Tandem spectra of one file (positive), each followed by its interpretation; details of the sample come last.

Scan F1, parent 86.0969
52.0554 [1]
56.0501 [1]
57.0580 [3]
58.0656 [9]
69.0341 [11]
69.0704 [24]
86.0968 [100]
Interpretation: Fragment formulas: 69.0704 C5H9+, 58.0656 C3H8N+. Ion C5H12N+, likely [M+H]+ of C5H11N; structure open. tR 4.2 min.
Chance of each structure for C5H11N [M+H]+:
- pentan-2-imine, CCCC(C)=N, p=0.06
- Piperidine, C1CCNCC1, p=0.06
- something else, p=0.88

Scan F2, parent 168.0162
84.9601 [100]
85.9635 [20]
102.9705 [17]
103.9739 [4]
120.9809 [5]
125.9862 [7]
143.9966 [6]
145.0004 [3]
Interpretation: Likely inorganic or metal-containing ion. tR 4.2 min.

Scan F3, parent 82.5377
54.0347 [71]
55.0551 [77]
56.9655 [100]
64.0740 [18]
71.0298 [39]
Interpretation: Unknown. tR 4.2 min.

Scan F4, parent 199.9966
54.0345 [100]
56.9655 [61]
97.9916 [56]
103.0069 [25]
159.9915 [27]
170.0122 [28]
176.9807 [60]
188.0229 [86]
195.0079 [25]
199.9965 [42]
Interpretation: Likely inorganic or metal-containing ion. A better scan would help confirm this. tR 4.2 min.

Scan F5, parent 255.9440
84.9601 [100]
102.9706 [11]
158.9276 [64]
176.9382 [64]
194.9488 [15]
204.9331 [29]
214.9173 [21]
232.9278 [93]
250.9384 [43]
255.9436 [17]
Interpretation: Likely inorganic or metal-containing ion. tR 4.2 min.

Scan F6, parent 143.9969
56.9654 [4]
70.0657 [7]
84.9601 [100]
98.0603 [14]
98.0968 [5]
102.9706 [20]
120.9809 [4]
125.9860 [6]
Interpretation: Reads as calcium adduct ion (CaC4H5N2Na+). tR 4.2 min.

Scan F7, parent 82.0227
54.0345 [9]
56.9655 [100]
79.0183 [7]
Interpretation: No confident match or formula. tR 4.3 min.

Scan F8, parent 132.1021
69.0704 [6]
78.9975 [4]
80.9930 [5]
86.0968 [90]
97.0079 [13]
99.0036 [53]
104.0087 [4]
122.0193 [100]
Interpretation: Fragment formulas: 86.0968 C5H12N+, 69.0704 C5H9+. Ion C6H14NO2+, likely [M+H]+ of C6H13NO2; structure open. Some main peaks are unassigned, so the spectrum may be mixed. tR 4.3 min.

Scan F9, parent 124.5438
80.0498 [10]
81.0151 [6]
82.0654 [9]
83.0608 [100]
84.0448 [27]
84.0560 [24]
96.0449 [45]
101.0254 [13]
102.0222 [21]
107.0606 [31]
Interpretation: No confident match or formula. tR 4.3 min.

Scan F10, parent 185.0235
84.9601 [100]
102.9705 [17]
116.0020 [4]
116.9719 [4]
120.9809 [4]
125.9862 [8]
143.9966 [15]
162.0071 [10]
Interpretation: Reads as calcium adduct ion (CaC5H9N2O3+). tR 4.3 min.

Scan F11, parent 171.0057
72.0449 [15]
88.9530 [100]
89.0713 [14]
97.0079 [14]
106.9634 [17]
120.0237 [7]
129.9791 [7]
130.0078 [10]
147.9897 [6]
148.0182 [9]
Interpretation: Unknown. tR 4.3 min.

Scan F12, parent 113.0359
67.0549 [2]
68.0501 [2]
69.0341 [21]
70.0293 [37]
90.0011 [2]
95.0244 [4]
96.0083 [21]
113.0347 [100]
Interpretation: Fragment formulas: 96.0083 C4H2NO2+, 95.0244 C4H3N2O+, 70.0293 C3H4NO+. [M+H]+ of C4H4N2O2; best candidate, uncertain: Uracil, O=c1cc[nH]c(=O)[nH]1. tR 4.3 min.
Chance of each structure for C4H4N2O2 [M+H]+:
- Uracil, O=c1cc[nH]c(=O)[nH]1, p=0.52
- something else, p=0.48

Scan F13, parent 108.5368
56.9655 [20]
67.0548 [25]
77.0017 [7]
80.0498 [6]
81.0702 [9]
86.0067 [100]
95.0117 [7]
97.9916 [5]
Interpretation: Not annotated. tR 4.4 min.

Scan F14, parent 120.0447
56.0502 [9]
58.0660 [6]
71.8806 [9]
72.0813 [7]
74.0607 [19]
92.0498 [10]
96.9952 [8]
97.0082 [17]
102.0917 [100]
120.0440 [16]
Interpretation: Ion formula probably C7H6NO+. This spectrum alone may not be enough to confirm it. tR 4.4 min.

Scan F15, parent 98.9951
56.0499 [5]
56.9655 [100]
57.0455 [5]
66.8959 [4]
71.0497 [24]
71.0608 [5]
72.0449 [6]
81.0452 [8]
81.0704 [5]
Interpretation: Likely inorganic or metal-containing ion. A better scan would help confirm this. tR 4.4 min.

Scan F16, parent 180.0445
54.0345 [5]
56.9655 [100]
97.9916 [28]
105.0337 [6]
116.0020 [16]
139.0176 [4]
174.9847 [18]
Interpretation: Reads as calcium adduct ion (CaC6H10N3O+). tR 4.4 min.

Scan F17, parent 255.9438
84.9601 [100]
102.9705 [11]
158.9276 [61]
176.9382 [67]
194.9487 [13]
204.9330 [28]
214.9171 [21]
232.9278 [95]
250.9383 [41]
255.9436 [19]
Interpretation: Likely inorganic or metal-containing ion. tR 4.4 min.

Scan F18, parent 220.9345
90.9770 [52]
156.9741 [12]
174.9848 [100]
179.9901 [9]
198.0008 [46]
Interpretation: Likely inorganic or metal-containing ion. tR 4.4 min.

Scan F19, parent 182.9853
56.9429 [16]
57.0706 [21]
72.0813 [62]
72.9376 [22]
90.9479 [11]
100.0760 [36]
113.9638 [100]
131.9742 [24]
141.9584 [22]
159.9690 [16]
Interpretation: Reads as iron adduct ion (FeC5H7N2O2+). tR 4.4 min.

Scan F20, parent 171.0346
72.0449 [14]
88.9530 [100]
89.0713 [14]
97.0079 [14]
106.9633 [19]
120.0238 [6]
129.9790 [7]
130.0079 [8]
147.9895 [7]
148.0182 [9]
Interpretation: Unassigned. tR 4.5 min.

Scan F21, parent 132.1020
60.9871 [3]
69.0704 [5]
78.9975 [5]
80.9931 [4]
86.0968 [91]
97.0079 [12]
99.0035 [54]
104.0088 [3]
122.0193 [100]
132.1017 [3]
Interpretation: Main product ions: 86.0968 C5H12N+, 69.0704 C5H9+. Ion formula C6H14NO2+; adduct and structure open. Some main peaks are unassigned, so the spectrum may be mixed. tR 4.5 min.

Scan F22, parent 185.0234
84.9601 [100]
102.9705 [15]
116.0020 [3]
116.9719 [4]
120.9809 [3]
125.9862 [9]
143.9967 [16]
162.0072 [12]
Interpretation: Reads as calcium adduct ion (CaC5H9N2O3+). tR 4.5 min.

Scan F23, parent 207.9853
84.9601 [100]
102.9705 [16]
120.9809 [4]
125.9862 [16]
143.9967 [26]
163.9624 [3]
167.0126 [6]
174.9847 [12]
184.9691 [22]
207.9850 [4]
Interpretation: Likely inorganic or metal-containing ion. tR 4.5 min.

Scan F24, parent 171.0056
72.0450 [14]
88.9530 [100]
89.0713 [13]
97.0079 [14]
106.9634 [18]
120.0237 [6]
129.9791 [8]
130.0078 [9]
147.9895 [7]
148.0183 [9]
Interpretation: Not annotated. tR 4.5 min.

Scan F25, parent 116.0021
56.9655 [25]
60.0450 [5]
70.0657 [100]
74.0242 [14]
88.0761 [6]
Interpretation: Unknown. tR 4.5 min.

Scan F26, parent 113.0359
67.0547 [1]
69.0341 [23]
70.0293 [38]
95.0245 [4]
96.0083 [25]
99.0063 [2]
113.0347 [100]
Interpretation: Peaks explained: 96.0083 C4H2NO2+, 95.0245 C4H3N2O+, 70.0293 C3H4NO+. [M+H]+ of C4H4N2O2; best candidate, uncertain: Uracil, O=c1cc[nH]c(=O)[nH]1. tR 4.5 min.
Chance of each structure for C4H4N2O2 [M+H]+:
- Uracil, O=c1cc[nH]c(=O)[nH]1, p=0.52
- something else, p=0.48

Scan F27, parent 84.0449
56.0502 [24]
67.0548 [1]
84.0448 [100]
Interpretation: Ion C4H6NO+, likely [M+H]+ of C4H5NO; structure open. tR 4.5 min.

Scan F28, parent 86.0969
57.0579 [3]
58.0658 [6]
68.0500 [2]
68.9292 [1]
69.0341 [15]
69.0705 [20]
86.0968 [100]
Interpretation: Fragments: 69.0705 C5H9+, 58.0658 C3H8N+. Ion C5H12N+, likely [M+H]+ of C5H11N; structure open. tR 4.5 min.
Chance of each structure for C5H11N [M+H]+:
- pentan-2-imine, CCCC(C)=N, p=0.11
- Piperidine, C1CCNCC1, p=0.10
- something else, p=0.79

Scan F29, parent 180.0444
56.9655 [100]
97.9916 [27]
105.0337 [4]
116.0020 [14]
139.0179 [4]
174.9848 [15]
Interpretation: Reads as calcium adduct ion (CaC6H10N3O+). tR 4.6 min.

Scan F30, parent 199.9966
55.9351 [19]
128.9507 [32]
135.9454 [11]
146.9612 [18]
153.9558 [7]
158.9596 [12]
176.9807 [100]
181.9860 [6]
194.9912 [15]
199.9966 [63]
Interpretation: Likely inorganic or metal-containing ion. tR 4.6 min.

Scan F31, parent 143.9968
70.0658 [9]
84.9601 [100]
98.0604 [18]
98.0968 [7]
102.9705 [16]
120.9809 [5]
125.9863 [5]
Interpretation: Reads as calcium adduct ion (CaC4H5N2Na+). A better scan would help confirm this. tR 4.6 min.

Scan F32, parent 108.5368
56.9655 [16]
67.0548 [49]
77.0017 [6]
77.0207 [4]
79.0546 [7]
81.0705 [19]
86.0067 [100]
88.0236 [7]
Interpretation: Not annotated. tR 4.6 min.

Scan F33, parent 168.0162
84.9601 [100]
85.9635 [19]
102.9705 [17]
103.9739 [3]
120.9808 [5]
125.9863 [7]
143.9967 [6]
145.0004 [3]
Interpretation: Likely inorganic or metal-containing ion. tR 4.7 min.

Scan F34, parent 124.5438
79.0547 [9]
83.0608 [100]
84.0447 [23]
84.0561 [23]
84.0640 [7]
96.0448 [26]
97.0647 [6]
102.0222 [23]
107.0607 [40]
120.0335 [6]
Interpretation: Unassigned. tR 4.7 min.

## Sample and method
Mass spectrometer: Q Exactive Plus
Study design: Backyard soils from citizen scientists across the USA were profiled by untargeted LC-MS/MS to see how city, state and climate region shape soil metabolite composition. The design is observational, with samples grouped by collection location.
Run details: extract: methanol/dichloromethane/ethyl acetate/acetonitrile 1:1:1:1; setting: city: Thomaston; method: C18 reverse phase, positive mode, Q Exactive Plus; material: backyard soil; state: GA
Data set: Universtiy of Oklahoma USA soils 2019
